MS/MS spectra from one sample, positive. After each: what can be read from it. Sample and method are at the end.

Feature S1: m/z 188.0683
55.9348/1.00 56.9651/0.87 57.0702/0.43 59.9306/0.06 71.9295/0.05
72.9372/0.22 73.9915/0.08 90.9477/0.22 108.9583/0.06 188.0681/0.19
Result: Ion formula C9H11NNaO2+; adduct and structure open. Another ion of the same compound would help confirm this. Much of the strong signal is not assigned to this ion. Observed at 183 s.

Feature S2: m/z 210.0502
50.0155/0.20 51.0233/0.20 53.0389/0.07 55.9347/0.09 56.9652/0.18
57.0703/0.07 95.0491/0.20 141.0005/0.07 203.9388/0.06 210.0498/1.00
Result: Candidate ion formulas, none certain: C8H8N3O4+ 0.33. Fragments with one fitting formula: 53.0389 C4H5+, 51.0233 C4H3+. Observed at 183 s.

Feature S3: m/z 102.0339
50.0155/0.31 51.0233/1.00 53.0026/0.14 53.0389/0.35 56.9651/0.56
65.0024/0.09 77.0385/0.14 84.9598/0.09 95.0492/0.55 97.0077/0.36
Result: Best ion formula, uncertain: C7H4N+. Another ion of the same compound would help confirm this. Much of the strong signal is not assigned to this ion. Observed at 183 s.

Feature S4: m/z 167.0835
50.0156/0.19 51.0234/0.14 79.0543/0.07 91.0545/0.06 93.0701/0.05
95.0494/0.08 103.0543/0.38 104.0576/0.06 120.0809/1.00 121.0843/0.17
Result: Fragments with one fitting formula: 120.0809 C8H10N+, 103.0543 C8H7+, 95.0494 C6H7O+, 93.0701 C7H9+, 91.0545 C7H7+, 79.0543 C6H7+, 51.0234 C4H3+. Observed at 183 s.

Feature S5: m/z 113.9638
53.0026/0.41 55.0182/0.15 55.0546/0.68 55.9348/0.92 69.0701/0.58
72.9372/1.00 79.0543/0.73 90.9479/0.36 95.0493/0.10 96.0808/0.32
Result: Reads as iron adduct ion (FeC2H4NO+). (p = 0.93). Observed at 184 s.

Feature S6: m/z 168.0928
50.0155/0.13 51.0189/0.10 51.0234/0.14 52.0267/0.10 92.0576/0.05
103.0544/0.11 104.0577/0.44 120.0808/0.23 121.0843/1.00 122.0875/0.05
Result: Best ion formula, uncertain: C9H12NO2+. The selected precursor is its M+2 isotope peak. Observed at 184 s.

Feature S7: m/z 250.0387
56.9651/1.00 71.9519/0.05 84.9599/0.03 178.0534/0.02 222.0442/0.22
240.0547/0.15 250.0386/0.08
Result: Reads as calcium adduct ion (CaC10H12NO4+). (p = 0.87). Observed at 184 s.

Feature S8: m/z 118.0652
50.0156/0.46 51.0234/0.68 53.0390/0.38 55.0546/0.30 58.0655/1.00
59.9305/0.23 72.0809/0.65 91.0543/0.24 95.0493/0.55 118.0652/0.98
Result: Ion formula C8H8N+; adduct and structure open. Possibly formed in the source. Observed at 184 s.

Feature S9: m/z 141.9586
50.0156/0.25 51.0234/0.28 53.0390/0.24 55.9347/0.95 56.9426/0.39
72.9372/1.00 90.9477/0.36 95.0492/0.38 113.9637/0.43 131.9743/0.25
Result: Reads as iron adduct ion (FeC3H4NO2+). (p = 0.97). Observed at 185 s.

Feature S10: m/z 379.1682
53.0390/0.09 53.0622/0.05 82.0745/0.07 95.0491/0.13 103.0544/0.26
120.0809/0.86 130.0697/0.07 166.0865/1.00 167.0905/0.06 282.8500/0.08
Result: Candidate ion formulas, none certain: C19H27N2O4S+ 0.32. Fragments with one fitting formula: 120.0809 C8H10N+, 103.0544 C8H7+, 95.0491 C6H7O+, 53.0390 C4H5+. Observed at 185 s.

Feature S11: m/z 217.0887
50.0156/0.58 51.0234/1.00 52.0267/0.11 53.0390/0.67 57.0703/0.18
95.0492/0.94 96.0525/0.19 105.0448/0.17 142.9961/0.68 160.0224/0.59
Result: Fragments with one fitting formula: 95.0492 C6H7O+, 57.0703 C4H9+, 53.0390 C4H5+, 51.0234 C4H3+. Observed at 185 s.

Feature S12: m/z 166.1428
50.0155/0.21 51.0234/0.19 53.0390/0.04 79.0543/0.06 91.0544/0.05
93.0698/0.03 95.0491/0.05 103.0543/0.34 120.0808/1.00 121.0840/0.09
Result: No confident match or formula. Observed at 185 s.

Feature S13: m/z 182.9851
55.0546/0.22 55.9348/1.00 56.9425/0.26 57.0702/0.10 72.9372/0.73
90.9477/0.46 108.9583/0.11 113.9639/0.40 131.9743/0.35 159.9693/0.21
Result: Likely inorganic or metal-containing ion. (p = 0.80). Observed at 186 s.

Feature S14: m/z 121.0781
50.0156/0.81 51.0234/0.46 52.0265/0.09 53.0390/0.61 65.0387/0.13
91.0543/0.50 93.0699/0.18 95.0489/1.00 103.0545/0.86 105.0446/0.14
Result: Fragments with one fitting formula: 93.0699 C7H9+, 91.0543 C7H7+, 65.0387 C5H5+, 53.0390 C4H5+, 51.0234 C4H3+. Observed at 186 s.

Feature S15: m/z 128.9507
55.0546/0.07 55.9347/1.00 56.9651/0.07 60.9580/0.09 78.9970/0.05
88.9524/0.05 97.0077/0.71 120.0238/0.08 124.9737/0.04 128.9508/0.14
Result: Reads as iron adduct ion (FeC2H3NO2+). (p = 0.97). Observed at 186 s.

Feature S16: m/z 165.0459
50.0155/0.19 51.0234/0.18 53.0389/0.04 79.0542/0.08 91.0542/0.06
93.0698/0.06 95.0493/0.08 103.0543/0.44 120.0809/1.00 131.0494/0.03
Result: Fragments with one fitting formula: 103.0543 C8H7+, 91.0542 C7H7+, 79.0542 C6H7+, 51.0234 C4H3+. Observed at 187 s.

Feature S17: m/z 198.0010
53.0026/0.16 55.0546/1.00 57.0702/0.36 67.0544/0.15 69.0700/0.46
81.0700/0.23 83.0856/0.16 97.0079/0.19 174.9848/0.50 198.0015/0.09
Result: Unknown. Observed at 187 s.

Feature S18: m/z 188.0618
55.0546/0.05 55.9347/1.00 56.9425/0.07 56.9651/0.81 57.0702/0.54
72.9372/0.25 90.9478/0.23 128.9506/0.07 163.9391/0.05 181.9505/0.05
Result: Likely inorganic or metal-containing ion. This scan alone may not settle the call. (p = 0.78). Observed at 188 s.

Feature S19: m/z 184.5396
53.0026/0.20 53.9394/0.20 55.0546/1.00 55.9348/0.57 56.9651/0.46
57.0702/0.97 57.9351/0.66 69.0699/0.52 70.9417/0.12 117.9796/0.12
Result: Unknown. Observed at 188 s.

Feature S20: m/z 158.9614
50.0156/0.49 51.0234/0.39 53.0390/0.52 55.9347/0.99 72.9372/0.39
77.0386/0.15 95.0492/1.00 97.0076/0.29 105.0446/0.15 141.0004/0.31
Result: Reads as iron adduct ion (FeC3H5NO3+). (p = 0.97). Observed at 188 s.

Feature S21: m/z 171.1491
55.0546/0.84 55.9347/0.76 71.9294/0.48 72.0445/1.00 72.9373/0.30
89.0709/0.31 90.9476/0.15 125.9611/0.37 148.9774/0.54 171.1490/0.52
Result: Likely formula C9H18N2O ([M+H]+, ion C9H19N2O+). Observed at 188 s.

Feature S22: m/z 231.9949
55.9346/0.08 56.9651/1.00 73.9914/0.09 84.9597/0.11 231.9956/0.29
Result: Likely inorganic or metal-containing ion. (p = 0.80). Observed at 188 s.

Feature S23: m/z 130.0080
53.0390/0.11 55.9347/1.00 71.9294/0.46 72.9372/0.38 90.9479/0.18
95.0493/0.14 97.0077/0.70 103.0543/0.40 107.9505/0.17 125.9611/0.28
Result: Likely inorganic or metal-containing ion. This scan alone may not settle the call. (p = 0.78). Observed at 189 s.

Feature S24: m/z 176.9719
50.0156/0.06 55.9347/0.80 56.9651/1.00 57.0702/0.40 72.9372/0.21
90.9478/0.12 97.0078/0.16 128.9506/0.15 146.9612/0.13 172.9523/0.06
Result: Likely inorganic or metal-containing ion. (p = 0.80). Observed at 190 s.

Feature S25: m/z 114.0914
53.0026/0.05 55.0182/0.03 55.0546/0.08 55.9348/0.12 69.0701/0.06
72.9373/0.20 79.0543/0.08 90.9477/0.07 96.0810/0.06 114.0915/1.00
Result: Ion formula C6H12NO+; adduct and structure open. Observed at 191 s.

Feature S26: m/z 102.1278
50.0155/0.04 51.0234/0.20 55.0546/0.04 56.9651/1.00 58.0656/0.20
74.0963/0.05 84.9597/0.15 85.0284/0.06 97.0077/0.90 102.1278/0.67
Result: Likely formula C6H15N ([M+H]+, ion C6H16N+). Much of the strong signal is not assigned to this ion. Observed at 191 s.

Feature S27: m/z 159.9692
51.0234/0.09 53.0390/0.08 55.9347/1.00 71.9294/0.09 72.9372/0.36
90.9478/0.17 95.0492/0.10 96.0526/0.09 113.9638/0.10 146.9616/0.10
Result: Reads as iron adduct ion (FeC3H6NO3+). (p = 0.97). Observed at 191 s.

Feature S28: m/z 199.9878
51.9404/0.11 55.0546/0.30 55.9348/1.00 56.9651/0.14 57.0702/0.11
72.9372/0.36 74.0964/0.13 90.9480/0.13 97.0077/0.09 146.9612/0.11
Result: Reads as iron adduct ion (FeC5H8N2O3+). (p = 0.50). Observed at 191 s.

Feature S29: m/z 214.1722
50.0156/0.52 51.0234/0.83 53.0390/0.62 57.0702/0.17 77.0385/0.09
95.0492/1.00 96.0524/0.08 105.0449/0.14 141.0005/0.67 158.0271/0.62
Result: Not annotated. Observed at 192 s.

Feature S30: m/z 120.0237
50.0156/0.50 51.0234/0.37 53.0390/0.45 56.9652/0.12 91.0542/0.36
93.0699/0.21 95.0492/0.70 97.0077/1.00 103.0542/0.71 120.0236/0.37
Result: No annotation. Observed at 192 s.

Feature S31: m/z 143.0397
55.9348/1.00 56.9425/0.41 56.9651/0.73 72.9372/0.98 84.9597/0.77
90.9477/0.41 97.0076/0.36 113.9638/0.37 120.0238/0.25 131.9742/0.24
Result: Not annotated. Observed at 193 s.

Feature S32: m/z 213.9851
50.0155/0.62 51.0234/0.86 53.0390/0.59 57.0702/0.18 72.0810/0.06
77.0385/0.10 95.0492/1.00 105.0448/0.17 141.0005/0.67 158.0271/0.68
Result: No annotation. Observed at 193 s.

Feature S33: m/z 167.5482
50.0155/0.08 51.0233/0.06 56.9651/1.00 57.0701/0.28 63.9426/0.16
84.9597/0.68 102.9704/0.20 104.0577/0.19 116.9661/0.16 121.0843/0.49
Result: Likely inorganic or metal-containing ion. This scan alone may not settle the call. (p = 0.78). Observed at 194 s.

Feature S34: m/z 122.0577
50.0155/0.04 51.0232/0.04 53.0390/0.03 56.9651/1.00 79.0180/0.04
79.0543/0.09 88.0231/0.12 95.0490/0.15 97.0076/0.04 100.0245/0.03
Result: Ion formula C5H9NNaO+; adduct and structure open. Another ion of the same compound would help confirm this. Much of the strong signal is not assigned to this ion. Observed at 195 s.

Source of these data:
Organism or sample type: Homo sapiens
MS platform: Q Exactive
Clinical group: first episode psychosis
Material: plasma
Study: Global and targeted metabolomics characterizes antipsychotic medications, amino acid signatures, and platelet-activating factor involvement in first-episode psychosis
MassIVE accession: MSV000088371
